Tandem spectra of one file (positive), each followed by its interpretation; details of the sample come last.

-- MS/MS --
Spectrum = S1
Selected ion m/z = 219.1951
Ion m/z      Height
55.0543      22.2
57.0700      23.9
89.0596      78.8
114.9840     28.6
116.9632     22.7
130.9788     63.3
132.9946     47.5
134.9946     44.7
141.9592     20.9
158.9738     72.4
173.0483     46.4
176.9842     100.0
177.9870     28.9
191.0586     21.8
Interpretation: Ion C12H27O3+, likely [M+H]+ of C12H26O3; structure open. Much of the strong signal is not assigned to this ion. tR 0.4 min.

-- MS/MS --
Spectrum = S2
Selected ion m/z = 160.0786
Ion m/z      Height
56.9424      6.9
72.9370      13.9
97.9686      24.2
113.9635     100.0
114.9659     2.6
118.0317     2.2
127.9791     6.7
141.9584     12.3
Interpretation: Likely inorganic or metal-containing ion. tR 0.5 min.

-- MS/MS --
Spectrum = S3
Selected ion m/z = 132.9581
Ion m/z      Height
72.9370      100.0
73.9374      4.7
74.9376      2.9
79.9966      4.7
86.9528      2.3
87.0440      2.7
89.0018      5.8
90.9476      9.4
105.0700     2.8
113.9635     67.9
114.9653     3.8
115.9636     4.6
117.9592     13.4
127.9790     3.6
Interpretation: Likely inorganic or metal-containing ion. tR 0.5 min.

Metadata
The study covers: Aspergillaceae sp., Meruliaceae sp.
Acquired on: Q Exactive Plus
Extract: 50/50 methanol/water
Material: unwetted wood shavings
Project: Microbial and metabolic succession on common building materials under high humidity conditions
Keywords: metabolomics, built environment, wood
